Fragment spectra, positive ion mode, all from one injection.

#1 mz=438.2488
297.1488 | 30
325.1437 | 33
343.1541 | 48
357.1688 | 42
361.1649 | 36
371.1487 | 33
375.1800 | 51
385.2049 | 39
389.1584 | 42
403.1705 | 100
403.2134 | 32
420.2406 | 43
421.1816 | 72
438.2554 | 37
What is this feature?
The ion is C23H36NO7+. Confidence 0.98. Retention 460 s.
Fragment ions: 420.2406: C23H34NO6+ (H2O lost) | 403.2134: C23H31O6+ (H2O + NH3 lost) | 375.1800: C21H27O6+ (C2H9NO lost) | 361.1649: C20H25O6+ (C3H11NO lost) | 343.1541: C20H23O5+ (C3H13NO2 lost) | 325.1437: C20H21O4+ (C3H15NO3 lost)

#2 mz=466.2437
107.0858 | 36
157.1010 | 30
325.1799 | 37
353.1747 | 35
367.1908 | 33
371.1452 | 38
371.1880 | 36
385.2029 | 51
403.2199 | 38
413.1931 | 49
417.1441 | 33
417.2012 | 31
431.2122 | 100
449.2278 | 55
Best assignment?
The ion is C24H36NO8+. Confidence 0.98. Retention 461 s.
Fragment ions: 403.2199: C19H33NO8+• | 385.2029: C23H29O5+ (CH7NO3 lost) | 367.1908: C23H27O4+ (CH9NO4 lost) | 353.1747: C22H25O4+ (C2H11NO4 lost) | 325.1799: C21H25O3+ (C3H11NO5 lost) | 157.1010: C12H13+ | 107.0858: C8H11+

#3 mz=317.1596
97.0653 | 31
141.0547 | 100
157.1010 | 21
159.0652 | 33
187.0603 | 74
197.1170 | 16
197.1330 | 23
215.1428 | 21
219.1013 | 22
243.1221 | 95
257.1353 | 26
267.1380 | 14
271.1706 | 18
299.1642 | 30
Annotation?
Tentative composition C15H25O7+. Confidence 0.52. Retention 462 s.
Fragment ions: 219.1013: C13H15O3+ (C2H10O4 lost) | 197.1170: C11H17O3+ (C4H8O4 lost) | 187.0603: C8H11O5+ (C7H14O2 lost) | 159.0652: C7H11O4+ (C8H14O3 lost) | 157.1010: C12H13+ (C3H12O7 lost) | 141.0547: C7H9O3+ (C8H16O4 lost) | 97.0653: C6H9O+

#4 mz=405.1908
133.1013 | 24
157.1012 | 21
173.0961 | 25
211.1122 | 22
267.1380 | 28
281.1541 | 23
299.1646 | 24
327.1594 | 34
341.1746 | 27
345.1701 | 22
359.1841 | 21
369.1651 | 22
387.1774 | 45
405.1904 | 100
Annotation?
C22H29O7+; most likely C22H28O7 as [M+H]+. No structure assigned. Confidence 0.86. Retention 463 s.
Fragment ions: 405.1904: C22H29O7+ (precursor) | 345.1701: C20H25O5+ (C2H4O2 lost) | 341.1746: C21H25O4+ (CH2O2 + H2O lost) | 327.1594: C20H23O4+ (C2H6O3 lost) | 299.1646: C19H23O3+ (C3H6O4 lost) | 281.1541: C19H21O2+ (C3H8O5 lost) | 267.1380: C18H19O2+ (C4H10O5 lost) | 211.1122: C15H15O+ (C7H14O6 lost) | 157.1012: C12H13+ | 133.1013: C10H13+

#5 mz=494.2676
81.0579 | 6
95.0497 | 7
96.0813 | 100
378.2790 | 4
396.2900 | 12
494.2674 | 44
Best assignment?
Fragments with one fitting formula: 96.0813 C6H10N+, 95.0497 C6H7O+. No confident formula. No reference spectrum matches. Retention 464 s.

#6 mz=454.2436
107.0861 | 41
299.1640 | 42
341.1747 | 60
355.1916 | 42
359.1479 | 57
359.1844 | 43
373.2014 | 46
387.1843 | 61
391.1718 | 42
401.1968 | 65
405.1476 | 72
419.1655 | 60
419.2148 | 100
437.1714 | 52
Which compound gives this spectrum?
C23H36NO8+; most likely C23H32O8 as [M+NH4]+. No structure assigned. Retention 465 s.

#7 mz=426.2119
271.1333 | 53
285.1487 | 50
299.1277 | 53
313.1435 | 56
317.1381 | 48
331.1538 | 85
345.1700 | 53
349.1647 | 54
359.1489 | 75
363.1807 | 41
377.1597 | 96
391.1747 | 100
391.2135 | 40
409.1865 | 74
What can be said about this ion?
C21H32NO8+; most likely C21H28O8 as [M+NH4]+. No structure assigned. Confidence 0.94. Retention 466 s.
Fragment ions: 409.1865: C21H29O8+ (NH3 lost) | 377.1597: C20H25O7+ (CH7NO lost) | 363.1807: C20H27O6+ (CH5NO2 lost) | 359.1489: C20H23O6+ (CH9NO2 lost) | 349.1647: C19H25O6+ (C2H7NO2 lost) | 345.1700: C20H25O5+ (CH7NO3 lost) | 331.1538: C19H23O5+ (C2H9NO3 lost) | 313.1435: C19H21O4+ (C2H11NO4 lost) | 299.1277: C18H19O4+ (C3H13NO4 lost) | 285.1487: C18H21O3+ (C3H11NO5 lost)

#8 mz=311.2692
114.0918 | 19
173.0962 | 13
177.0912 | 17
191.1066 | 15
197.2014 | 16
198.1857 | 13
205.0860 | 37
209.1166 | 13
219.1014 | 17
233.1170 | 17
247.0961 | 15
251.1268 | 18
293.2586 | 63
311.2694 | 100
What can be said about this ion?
The ion is C18H35N2O2+. A better scan would help confirm this. Retention 468 s.

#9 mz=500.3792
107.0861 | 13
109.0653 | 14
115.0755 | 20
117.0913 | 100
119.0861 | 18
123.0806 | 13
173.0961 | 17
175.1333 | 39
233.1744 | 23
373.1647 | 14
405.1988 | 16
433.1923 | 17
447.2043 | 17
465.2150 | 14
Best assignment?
[M+NH4]+ of C24H50O9; probably PPG (8), CC(O)COC(C)COC(C)COC(C)COC(C)COC(C)COC(C)COC(C)CO or a near isomer. Class: Organooxygen compounds. Confidence 0.78. Retention 469 s.
Fragment ions: 175.1333: C9H19O3+ | 123.0806: C8H11O+ | 119.0861: C9H11+ | 117.0913: C6H13O2+ | 115.0755: C6H11O2+ | 109.0653: C7H9O+ | 107.0861: C8H11+
Structure candidates for C24H50O9 [M+NH4]+, most likely first: PPG (8), CC(O)COC(C)COC(C)COC(C)COC(C)COC(C)COC(C)COC(C)CO, p=21% | other, p=79%

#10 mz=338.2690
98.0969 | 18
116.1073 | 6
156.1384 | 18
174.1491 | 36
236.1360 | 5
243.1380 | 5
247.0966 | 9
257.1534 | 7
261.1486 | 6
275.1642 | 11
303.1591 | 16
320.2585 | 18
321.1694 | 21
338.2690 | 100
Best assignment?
C20H36NO3+; most likely C20H35NO3 as [M+H]+. No structure assigned. Retention 474 s.

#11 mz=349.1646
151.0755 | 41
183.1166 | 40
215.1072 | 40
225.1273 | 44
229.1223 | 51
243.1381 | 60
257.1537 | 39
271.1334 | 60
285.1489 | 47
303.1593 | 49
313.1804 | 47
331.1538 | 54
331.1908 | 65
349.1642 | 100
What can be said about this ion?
The ion is C19H25O6+. Confidence 1.00. Retention 475 s.
Fragment ions: 349.1642: C19H25O6+ (precursor) | 331.1538: C19H23O5+ (H2O lost) | 303.1593: C18H23O4+ (CH2O2 lost) | 285.1489: C18H21O3+ (CH2O2 + H2O lost) | 271.1334: C17H19O3+ (C2H6O3 lost) | 257.1537: C17H21O2+ (C2H4O4 lost) | 243.1381: C16H19O2+ (C3H6O4 lost) | 229.1223: C15H17O2+ (C4H8O4 lost) | 225.1273: C16H17O+ (C3H8O5 lost) | 215.1072: C14H15O2+ (C5H10O4 lost) | 183.1166: C14H15+ (C5H10O6 lost) | 151.0755: C9H11O2+ (C10H14O4 lost)

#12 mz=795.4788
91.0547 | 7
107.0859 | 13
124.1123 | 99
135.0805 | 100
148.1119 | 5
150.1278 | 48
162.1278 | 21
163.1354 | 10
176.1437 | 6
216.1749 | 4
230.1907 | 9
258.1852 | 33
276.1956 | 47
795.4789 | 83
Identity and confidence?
Fragments with one fitting formula: 162.1278 C11H16N+, 150.1278 C10H16N+, 135.0805 C9H11O+, 124.1123 C8H14N+, 107.0859 C8H11+, 91.0547 C7H7+. No confident formula. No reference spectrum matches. Retention 475 s.

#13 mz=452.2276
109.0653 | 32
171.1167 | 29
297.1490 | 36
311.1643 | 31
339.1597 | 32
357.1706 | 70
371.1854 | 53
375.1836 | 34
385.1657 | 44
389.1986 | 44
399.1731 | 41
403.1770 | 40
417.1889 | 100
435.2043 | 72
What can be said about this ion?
C23H34NO8+; most likely C23H30O8 as [M+NH4]+. No structure assigned. Confidence 0.94. Retention 481 s.
Fragment ions: 403.1770: C22H27O7+ (CH7NO lost) | 385.1657: C22H25O6+ (CH9NO2 lost) | 371.1854: C22H27O5+ (CH7NO3 lost) | 357.1706: C21H25O5+ (C2H9NO3 lost) | 339.1597: C21H23O4+ (C2H11NO4 lost) | 311.1643: C20H23O3+ (C3H11NO5 lost) | 171.1167: C13H15+ | 109.0653: C7H9O+

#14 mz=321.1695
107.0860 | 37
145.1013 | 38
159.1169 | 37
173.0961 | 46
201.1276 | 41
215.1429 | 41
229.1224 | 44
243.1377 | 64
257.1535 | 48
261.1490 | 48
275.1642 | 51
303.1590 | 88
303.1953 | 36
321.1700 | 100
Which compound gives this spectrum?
C18H25O5+; most likely C18H24O5 as [M+H]+. No structure assigned. Confidence 0.87. Retention 484 s.
Fragment ions: 321.1700: C18H25O5+ (precursor) | 303.1590: C18H23O4+ (H2O lost) | 275.1642: C17H23O3+ (CH2O2 lost) | 261.1490: C16H21O3+ (C2H4O2 lost) | 257.1535: C17H21O2+ (CH2O2 + H2O lost) | 243.1377: C16H19O2+ (C2H6O3 lost) | 229.1224: C15H17O2+ (C3H8O3 lost) | 215.1429: C15H19O+ (C3H6O4 lost) | 201.1276: C14H17O+ (C4H8O4 lost) | 159.1169: C12H15+ (C6H10O5 lost) | 145.1013: C11H13+ (C7H12O5 lost) | 107.0860: C8H11+

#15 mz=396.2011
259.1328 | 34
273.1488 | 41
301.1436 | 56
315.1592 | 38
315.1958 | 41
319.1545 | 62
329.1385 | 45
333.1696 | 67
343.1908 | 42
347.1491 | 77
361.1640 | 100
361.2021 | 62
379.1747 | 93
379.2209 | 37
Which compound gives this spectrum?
C20H30NO7+; most likely C20H26O7 as [M+NH4]+. No structure assigned. Confidence 0.96. Retention 487 s.
Fragment ions: 347.1491: C19H23O6+ (CH7NO lost) | 333.1696: C19H25O5+ (CH5NO2 lost) | 329.1385: C19H21O5+ (CH9NO2 lost) | 319.1545: C18H23O5+ (C2H7NO2 lost) | 315.1592: C19H23O4+ (CH7NO3 lost) | 301.1436: C18H21O4+ (C2H9NO3 lost) | 273.1488: C17H21O3+ (C3H9NO4 lost) | 259.1328: C16H19O3+ (C4H11NO4 lost)

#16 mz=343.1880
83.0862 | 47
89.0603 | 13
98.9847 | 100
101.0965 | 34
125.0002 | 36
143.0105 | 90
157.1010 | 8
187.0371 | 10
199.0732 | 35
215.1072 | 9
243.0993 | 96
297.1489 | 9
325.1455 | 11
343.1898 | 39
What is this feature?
[M+H]+ of C14H31O7P; best candidate, uncertain: bis(2-butoxyethyl) 2-hydroxyethyl phosphate, CCCCOCCOP(=O)(OCCO)OCCOCCCC. Confidence 0.60. Retention 491 s.
Fragment ions: 343.1898: C14H32O7P+ (precursor) | 243.0993: C8H20O6P+ (C6H12O lost) | 199.0732: C6H16O5P+ (C8H16O2 lost) | 187.0371: C4H12O6P+ (C10H20O lost) | 157.1010: C12H13+ (C2H19O7P lost) | 143.0105: C2H8O5P+ | 125.0002: C2H6O4P+ | 101.0965: C6H13O+ | 98.9847: H4O4P+ | 89.0603: C4H9O2+ | 83.0862: C6H11+
Structure candidates for C14H31O7P [M+H]+, most likely first: bis(2-butoxyethyl) 2-hydroxyethyl phosphate, CCCCOCCOP(=O)(OCCO)OCCOCCCC, p=60% | CCCCOCCOCCOP(=O)(O)OCCOCCCC (in silico), p=5% | other, p=35%

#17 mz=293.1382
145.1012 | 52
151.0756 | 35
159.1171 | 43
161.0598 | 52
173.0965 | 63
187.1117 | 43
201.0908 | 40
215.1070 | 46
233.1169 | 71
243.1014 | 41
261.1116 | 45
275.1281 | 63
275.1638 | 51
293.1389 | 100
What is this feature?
The ion is C16H21O5+. Confidence 1.00. Retention 494 s.
Fragment ions: 293.1389: C16H21O5+ (precursor) | 275.1281: C16H19O4+ (H2O lost) | 243.1014: C15H15O3+ (CH6O2 lost) | 215.1070: C14H15O2+ (C2H6O3 lost) | 201.0908: C13H13O2+ (C3H8O3 lost) | 187.1117: C13H15O+ (C3H6O4 lost) | 161.0598: C10H9O2+ (C6H12O3 lost) | 159.1171: C12H15+ (C4H6O5 lost) | 151.0756: C9H11O2+ (C7H10O3 lost) | 145.1012: C11H13+ (C5H8O5 lost)

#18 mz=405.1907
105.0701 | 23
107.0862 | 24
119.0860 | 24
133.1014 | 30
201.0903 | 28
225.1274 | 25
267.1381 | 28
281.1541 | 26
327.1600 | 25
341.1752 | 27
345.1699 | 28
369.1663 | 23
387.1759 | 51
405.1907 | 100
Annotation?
C22H29O7+; most likely C22H28O7 as [M+H]+. No structure assigned. Confidence 0.80. Retention 495 s.
Fragment ions: 405.1907: C22H29O7+ (precursor) | 345.1699: C20H25O5+ (C2H4O2 lost) | 341.1752: C21H25O4+ (CH2O2 + H2O lost) | 327.1600: C20H23O4+ (C2H6O3 lost) | 281.1541: C19H21O2+ (C3H8O5 lost) | 267.1381: C18H19O2+ (C4H10O5 lost) | 225.1274: C16H17O+ (C6H12O6 lost) | 133.1014: C10H13+ | 119.0860: C9H11+ | 107.0862: C8H11+ | 105.0701: C8H9+

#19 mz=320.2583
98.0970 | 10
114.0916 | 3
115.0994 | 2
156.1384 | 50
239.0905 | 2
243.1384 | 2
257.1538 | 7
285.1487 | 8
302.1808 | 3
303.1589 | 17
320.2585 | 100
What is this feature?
C20H34NO2+; most likely C20H33NO2 as [M+H]+. No structure assigned. Confidence 0.85. Retention 501 s.
Fragment ions: 320.2585: C20H34NO2+ (precursor) | 156.1384: C9H18NO+ (C11H16O lost) | 114.0916: C6H12NO+ | 98.0970: C6H12N+

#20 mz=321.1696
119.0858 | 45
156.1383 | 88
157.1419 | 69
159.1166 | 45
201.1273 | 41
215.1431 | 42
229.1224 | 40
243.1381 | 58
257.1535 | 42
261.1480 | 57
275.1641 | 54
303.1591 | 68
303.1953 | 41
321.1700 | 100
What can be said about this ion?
C18H25O5+; most likely C18H24O5 as [M+H]+. No structure assigned. Confidence 0.92. Retention 508 s.
Fragment ions: 321.1700: C18H25O5+ (precursor) | 303.1591: C18H23O4+ (H2O lost) | 275.1641: C17H23O3+ (CH2O2 lost) | 257.1535: C17H21O2+ (CH2O2 + H2O lost) | 243.1381: C16H19O2+ (C2H6O3 lost) | 229.1224: C15H17O2+ (C3H8O3 lost) | 215.1431: C15H19O+ (C3H6O4 lost) | 201.1273: C14H17O+ (C4H8O4 lost) | 159.1166: C12H15+ (C6H10O5 lost) | 119.0858: C9H11+

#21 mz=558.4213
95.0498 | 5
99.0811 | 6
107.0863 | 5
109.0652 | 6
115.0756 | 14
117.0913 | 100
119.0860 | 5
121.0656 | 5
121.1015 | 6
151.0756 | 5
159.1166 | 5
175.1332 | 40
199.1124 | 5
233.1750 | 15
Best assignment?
[M+NH4]+ of C27H56O10; best candidate, uncertain: PPG (9), CC(O)COC(C)COC(C)COC(C)COC(C)COC(C)COC(C)COC(C)COC(C)CO. Confidence 0.61. Retention 509 s.
Fragment ions: 233.1750: C12H25O4+ | 199.1124: C14H15O+ | 175.1332: C9H19O3+ | 159.1166: C12H15+ | 151.0756: C9H11O2+ | 121.1015: C9H13+ | 121.0656: C8H9O+ | 119.0860: C9H11+ | 117.0913: C6H13O2+ | 115.0756: C6H11O2+ | 109.0652: C7H9O+ | 107.0863: C8H11+ | 99.0811: C6H11O+ | 95.0498: C6H7O+
Structure candidates for C27H56O10 [M+NH4]+, most likely first: PPG (9), CC(O)COC(C)COC(C)COC(C)COC(C)COC(C)COC(C)COC(C)COC(C)CO, p=61% | other, p=39%

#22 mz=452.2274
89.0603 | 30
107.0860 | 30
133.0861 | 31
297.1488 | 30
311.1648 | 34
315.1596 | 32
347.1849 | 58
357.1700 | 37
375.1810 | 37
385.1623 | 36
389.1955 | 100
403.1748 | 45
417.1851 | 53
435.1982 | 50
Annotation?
C23H34NO8+; most likely C23H30O8 as [M+NH4]+. No structure assigned. Confidence 0.96. Retention 511 s.
Fragment ions: 403.1748: C22H27O7+ (CH7NO lost) | 375.1810: C21H27O6+ (C2H7NO2 lost) | 357.1700: C21H25O5+ (C2H9NO3 lost) | 315.1596: C19H23O4+ (C4H11NO4 lost) | 311.1648: C20H23O3+ (C3H11NO5 lost) | 133.0861: C6H13O3+ | 107.0860: C8H11+ | 89.0603: C4H9O2+

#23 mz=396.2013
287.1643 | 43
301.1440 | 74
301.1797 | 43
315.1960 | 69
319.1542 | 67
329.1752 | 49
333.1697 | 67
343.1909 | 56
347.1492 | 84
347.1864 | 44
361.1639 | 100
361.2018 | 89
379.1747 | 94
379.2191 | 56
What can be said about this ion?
C20H30NO7+; most likely C20H26O7 as [M+NH4]+. No structure assigned. A better scan would help confirm this. Confidence 0.88. Retention 511 s.
Fragment ions: 347.1492: C19H23O6+ (CH7NO lost) | 333.1697: C19H25O5+ (CH5NO2 lost) | 319.1542: C18H23O5+ (C2H7NO2 lost) | 301.1797: C19H25O3+ (CH5NO4 lost) | 301.1440: C18H21O4+ (C2H9NO3 lost) | 287.1643: C18H23O3+ (C2H7NO4 lost)

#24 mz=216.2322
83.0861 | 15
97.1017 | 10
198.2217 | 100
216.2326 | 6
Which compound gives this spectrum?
Tentatively the lipid SPB 13:0;O (C13H29NO, [M+H]+). Confidence 0.59. Retention 512 s.
Fragment ions: 216.2326: C13H30NO+ (precursor) | 198.2217: C13H28N+ (H2O lost) | 97.1017: C7H13+ (C6H17NO lost) | 83.0861: C6H11+ (C7H19NO lost)

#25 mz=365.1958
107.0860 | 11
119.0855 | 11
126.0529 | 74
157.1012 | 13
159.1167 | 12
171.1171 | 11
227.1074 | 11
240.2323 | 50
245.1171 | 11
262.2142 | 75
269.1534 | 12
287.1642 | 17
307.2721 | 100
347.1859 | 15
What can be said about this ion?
C20H29O6+; most likely C20H28O6 as [M+H]+. No structure assigned. Retention 514 s.

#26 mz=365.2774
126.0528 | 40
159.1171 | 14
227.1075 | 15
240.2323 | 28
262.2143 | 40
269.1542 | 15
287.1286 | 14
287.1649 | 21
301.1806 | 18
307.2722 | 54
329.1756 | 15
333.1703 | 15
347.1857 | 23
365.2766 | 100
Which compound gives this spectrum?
[M+Na]+ of C19H38N2O3; a weak lead is Lauramidopropyl betaine, CCCCCCCCCCCC(=O)NCCC[N+](C)(C)CC(=O)[O-] or something close to it. A better scan would help confirm this. Confidence 0.58. Retention 515 s.
Fragment ions: 365.2766: C19H38N2NaO3+ (precursor) | 307.2722: C17H36N2NaO+ (C2H2O2 lost) | 262.2143: C15H29NNaO+ (C4H9NO2 lost) | 240.2323: C15H30NO+ (C4H8NNaO2 lost) | 159.1171: C12H15+ | 126.0528: C4H9NNaO2+
Structure candidates for C19H38N2O3 [M+Na]+, most likely first: Lauramidopropyl betaine, CCCCCCCCCCCC(=O)NCCC[N+](C)(C)CC(=O)[O-], p=58% | other, p=42%

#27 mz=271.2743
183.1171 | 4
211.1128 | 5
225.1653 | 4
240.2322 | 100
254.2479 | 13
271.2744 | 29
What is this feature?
[M+H]+ of C16H34N2O; a weak lead is N-[3-(methylamino)propyl]dodecanamide, CCCCCCCCCCCC(=O)NCCCNC or something close to it. Confidence 0.61. Retention 515 s.
Fragment ions: 271.2744: C16H35N2O+ (precursor) | 254.2479: C16H32NO+ (NH3 lost) | 240.2322: C15H30NO+ (CH5N lost)
Structure candidates for C16H34N2O [M+H]+, most likely first: N-[3-(methylamino)propyl]dodecanamide, CCCCCCCCCCCC(=O)NCCCNC, p=61% | other, p=39%

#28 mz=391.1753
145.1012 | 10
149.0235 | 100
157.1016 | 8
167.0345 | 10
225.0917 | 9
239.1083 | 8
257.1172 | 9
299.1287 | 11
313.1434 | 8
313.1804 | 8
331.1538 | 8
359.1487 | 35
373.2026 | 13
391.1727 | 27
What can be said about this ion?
C21H27O7+; most likely C21H26O7 as [M+H]+. No structure assigned. Confidence 0.81. Retention 516 s.
Fragment ions: 391.1727: C21H27O7+ (precursor) | 359.1487: C20H23O6+ (CH4O lost) | 331.1538: C19H23O5+ (C2H4O2 lost) | 313.1804: C20H25O3+ (CH2O4 lost) | 313.1434: C19H21O4+ (C2H6O3 lost) | 299.1287: C18H19O4+ (C3H8O3 lost) | 257.1172: C16H17O3+ (C5H10O4 lost) | 239.1083: C16H15O2+ (C5H12O5 lost) | 225.0917: C15H13O2+ (C6H14O5 lost) | 167.0345: C8H7O4+ | 157.1016: C12H13+ | 149.0235: C8H5O3+ | 145.1012: C11H13+

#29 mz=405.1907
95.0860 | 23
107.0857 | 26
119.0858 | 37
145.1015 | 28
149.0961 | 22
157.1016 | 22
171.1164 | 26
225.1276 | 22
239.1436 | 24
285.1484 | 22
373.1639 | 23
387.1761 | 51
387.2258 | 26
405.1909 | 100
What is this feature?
C22H29O7+; most likely C22H28O7 as [M+H]+. No structure assigned. Confidence 0.83. Retention 523 s.
Fragment ions: 405.1909: C22H29O7+ (precursor) | 285.1484: C18H21O3+ (C4H8O4 lost) | 239.1436: C17H19O+ (C5H10O6 lost) | 225.1276: C16H17O+ (C6H12O6 lost) | 171.1164: C13H15+ | 157.1016: C12H13+ | 149.0961: C10H13O+ | 145.1015: C11H13+ | 119.0858: C9H11+ | 107.0857: C8H11+ | 95.0860: C7H11+

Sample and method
Source given for the study: environmental samples
Acquired on: Q Exactive
Preparation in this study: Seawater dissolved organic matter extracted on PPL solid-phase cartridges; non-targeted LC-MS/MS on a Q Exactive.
Extract: PPL solid-phase extraction
Setting: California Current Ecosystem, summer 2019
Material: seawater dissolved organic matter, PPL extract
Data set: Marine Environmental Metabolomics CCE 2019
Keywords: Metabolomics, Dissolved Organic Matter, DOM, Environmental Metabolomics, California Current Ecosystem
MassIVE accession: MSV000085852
